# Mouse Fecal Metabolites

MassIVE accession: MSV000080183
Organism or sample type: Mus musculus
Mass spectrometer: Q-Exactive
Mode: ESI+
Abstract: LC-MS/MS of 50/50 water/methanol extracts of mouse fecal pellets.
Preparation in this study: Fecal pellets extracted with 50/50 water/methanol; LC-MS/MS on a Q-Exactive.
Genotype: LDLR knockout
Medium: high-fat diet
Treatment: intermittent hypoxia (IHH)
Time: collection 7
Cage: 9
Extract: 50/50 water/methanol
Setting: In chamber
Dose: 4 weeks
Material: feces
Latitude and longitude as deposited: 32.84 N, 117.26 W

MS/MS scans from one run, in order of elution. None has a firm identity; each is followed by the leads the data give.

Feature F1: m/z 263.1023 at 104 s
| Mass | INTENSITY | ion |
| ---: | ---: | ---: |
| 55.0547 | 0.047 | C4H7+ |
| 56.0500 | 0.037 |  |
| 70.0654 | 0.063 | C4H8N+ |
| 72.0810 | 1.000 | C4H10N+ |
| 86.0965 | 0.051 |  |
| 91.0542 | 0.045 | C7H7+ |
| 104.0529 | 0.092 |  |
| 116.0707 | 0.258 | C5H10NO2+ |
| 120.0809 | 0.362 | C8H10N+ |
| 130.0653 | 0.033 |  |
| 166.0863 | 0.155 | C9H12NO2+ loss of C4H3NO2 |
| 175.0868 | 0.063 | C10H11N2O+ loss of C3H4O3 |
| 203.0817 | 0.087 | C11H11N2O2+ loss of C2H4O2 |
| 245.0918 | 0.117 | C13H13N2O3+ loss of H2O |
Tentative composition C13H15N2O4+. The call may need more than this one scan. Estimated probability 0.77.

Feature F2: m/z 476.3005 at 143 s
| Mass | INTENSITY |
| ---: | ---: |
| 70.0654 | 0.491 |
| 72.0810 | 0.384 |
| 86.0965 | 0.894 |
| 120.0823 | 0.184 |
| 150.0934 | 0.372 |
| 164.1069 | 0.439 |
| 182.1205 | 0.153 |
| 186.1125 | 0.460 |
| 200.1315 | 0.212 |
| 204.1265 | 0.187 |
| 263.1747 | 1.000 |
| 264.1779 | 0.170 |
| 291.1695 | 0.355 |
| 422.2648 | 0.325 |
By mass alone: 86.0965 C5H12N+, 72.0810 C4H10N+, 70.0654 C4H8N+. Often a marker: 86.0965 (leucine or isoleucine immonium), 70.0654 (proline immonium); isomers are possible. No formula scored well. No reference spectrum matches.

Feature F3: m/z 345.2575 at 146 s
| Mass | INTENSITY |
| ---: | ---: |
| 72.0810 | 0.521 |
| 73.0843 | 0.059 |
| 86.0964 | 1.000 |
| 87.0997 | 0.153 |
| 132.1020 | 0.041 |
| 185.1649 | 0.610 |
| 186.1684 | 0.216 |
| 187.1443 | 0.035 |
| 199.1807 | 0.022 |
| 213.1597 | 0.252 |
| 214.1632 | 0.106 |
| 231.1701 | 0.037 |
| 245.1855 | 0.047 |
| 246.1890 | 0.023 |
By mass alone: 86.0964 C5H12N+, 72.0810 C4H10N+. Often a marker: 86.0964 (leucine or isoleucine immonium); isomers are possible. No formula scored well. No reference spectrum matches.

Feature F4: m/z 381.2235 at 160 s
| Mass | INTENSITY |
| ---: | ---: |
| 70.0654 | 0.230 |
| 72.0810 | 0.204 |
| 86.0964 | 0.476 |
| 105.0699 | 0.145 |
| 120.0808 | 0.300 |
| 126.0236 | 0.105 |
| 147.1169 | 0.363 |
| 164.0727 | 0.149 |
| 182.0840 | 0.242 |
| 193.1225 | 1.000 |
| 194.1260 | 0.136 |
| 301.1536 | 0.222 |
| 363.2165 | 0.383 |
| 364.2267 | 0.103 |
By mass alone: 147.1169 C11H15+, 120.0808 C8H10N+, 105.0699 C8H9+, 86.0964 C5H12N+, 72.0810 C4H10N+, 70.0654 C4H8N+. Often a marker: 120.0808 (phenylalanine immonium), 86.0964 (leucine or isoleucine immonium), 70.0654 (proline immonium); isomers are possible. No formula scored well. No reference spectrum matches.

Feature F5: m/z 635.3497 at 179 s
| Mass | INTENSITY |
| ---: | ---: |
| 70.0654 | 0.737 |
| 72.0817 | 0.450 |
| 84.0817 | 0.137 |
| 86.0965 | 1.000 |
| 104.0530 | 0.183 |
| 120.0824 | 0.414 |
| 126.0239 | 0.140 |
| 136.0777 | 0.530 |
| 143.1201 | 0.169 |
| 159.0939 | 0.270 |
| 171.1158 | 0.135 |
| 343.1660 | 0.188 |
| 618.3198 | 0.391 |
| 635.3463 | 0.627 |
By mass alone: 86.0965 C5H12N+, 84.0817 C5H10N+, 72.0817 C4H10N+, 70.0654 C4H8N+. Often a marker: 86.0965 (leucine or isoleucine immonium), 70.0654 (proline immonium); isomers are possible. No formula scored well. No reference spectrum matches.

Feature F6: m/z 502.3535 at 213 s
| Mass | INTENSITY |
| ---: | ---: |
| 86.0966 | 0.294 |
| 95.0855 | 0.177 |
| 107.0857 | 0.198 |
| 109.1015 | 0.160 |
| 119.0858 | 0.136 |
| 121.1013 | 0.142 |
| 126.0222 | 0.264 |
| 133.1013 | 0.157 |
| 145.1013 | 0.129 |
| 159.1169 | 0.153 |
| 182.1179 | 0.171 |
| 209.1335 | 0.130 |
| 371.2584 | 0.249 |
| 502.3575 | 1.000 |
By mass alone: 159.1169 C12H15+, 145.1013 C11H13+, 133.1013 C10H13+, 121.1013 C9H13+, 119.0858 C9H11+, 109.1015 C8H13+, 107.0857 C8H11+, 95.0855 C7H11+, 86.0966 C5H12N+. Often a marker: 86.0966 (leucine or isoleucine immonium); isomers are possible. No formula scored well. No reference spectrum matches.

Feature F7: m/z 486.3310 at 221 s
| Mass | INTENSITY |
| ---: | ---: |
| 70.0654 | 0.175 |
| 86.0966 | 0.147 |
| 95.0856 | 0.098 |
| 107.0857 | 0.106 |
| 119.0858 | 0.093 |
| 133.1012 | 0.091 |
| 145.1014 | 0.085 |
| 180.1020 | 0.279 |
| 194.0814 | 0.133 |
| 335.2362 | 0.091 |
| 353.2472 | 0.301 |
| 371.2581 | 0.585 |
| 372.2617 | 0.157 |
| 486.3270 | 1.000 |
By mass alone: 145.1014 C11H13+, 133.1012 C10H13+, 119.0858 C9H11+, 107.0857 C8H11+, 95.0856 C7H11+, 86.0966 C5H12N+, 70.0654 C4H8N+. Often a marker: 86.0966 (leucine or isoleucine immonium), 70.0654 (proline immonium); isomers are possible. Formula candidates: C28H44N3O4+ (score 0.21, explains 95%). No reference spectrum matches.

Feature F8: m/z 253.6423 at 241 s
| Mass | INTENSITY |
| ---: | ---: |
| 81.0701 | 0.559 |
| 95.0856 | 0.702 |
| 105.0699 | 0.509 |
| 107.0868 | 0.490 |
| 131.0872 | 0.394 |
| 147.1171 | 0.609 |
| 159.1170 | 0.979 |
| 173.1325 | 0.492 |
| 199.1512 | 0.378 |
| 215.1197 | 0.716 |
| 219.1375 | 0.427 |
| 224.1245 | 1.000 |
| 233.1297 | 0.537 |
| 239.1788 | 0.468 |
No formula scored well. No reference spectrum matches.

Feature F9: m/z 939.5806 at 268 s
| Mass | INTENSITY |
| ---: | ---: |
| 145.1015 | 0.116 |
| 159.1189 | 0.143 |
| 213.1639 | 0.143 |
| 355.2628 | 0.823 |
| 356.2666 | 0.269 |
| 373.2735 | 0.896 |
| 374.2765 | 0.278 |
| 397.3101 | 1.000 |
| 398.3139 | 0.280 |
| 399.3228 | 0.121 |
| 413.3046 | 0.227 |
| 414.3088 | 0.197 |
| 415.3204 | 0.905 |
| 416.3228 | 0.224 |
By mass alone: 145.1015 C11H13+. No formula scored well. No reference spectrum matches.

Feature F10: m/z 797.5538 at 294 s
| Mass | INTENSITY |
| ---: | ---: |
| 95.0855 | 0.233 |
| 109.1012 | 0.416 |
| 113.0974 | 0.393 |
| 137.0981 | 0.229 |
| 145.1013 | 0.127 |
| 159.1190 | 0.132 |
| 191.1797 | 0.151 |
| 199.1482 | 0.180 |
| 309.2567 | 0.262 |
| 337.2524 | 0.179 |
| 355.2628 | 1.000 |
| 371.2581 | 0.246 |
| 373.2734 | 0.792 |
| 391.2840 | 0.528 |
By mass alone: 145.1013 C11H13+, 109.1012 C8H13+, 95.0855 C7H11+. No formula scored well. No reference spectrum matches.

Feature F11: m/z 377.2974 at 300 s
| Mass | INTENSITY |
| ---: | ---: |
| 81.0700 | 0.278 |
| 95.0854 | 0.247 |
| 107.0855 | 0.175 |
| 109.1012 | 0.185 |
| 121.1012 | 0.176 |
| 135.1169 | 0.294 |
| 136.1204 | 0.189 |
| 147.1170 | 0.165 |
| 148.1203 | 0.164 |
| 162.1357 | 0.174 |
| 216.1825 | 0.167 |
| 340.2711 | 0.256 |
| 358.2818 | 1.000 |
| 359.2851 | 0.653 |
By mass alone: 147.1170 C11H15+, 135.1169 C10H15+, 121.1012 C9H13+, 109.1012 C8H13+, 107.0855 C8H11+, 95.0854 C7H11+, 81.0700 C6H9+. No formula scored well. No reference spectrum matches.

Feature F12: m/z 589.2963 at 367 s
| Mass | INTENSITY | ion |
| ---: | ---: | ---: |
| 273.1283 | 0.024 |  |
| 273.1637 | 0.043 | C21H21+ |
| 288.1464 | 0.100 | C16H20N2O3+• |
| 289.1498 | 0.031 |  |
| 301.1537 | 1.000 | C17H21N2O3+ |
| 302.1571 | 0.227 |  |
| 303.1602 | 0.021 |  |
[M+H]+ of C33H40N4O6; a weak lead is CCC1=C(C)C(=O)NC1=Cc1[nH]c(Cc2[nH]c(CC3=NC(=O)C(C)=C3CC)c(CCC(=O)O)c2C)c(C)c1CCC(=O)O or something close to it. Likely class: Tetrapyrroles and derivatives. Estimated probability 0.51.
Chance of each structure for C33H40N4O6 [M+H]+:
  CCC1=C(C)C(=Cc2[nH]c(Cc3[nH]c(C=C4NC(=O)C(CC)=C4C)c(C)c3CCC(=O)O)c(CCC(=O)O)c2C)NC1=O (0.25)
  CCC1=C(C)C(=Cc2[nH]c(Cc3[nH]c(C=C4NC(=O)C(C)=C4CC)c(C)c3CCC(=O)O)c(CCC(=O)O)c2C)NC1=O (0.20)
  CCC1=C(C)C(=O)N=C1Cc1[nH]c(Cc2[nH]c(CC3=NC(=O)C(C)=C3CC)c(C)c2CCC(=O)O)c(CCC(=O)O)c1C (0.06)
  CCC1=C(C)C(=O)NC1=Cc1[nH]c(Cc2[nH]c(CC3=NC(=O)C(C)=C3CC)c(CCC(=O)O)c2C)c(C)c1CCC(=O)O (0.04)
  something else (0.45)
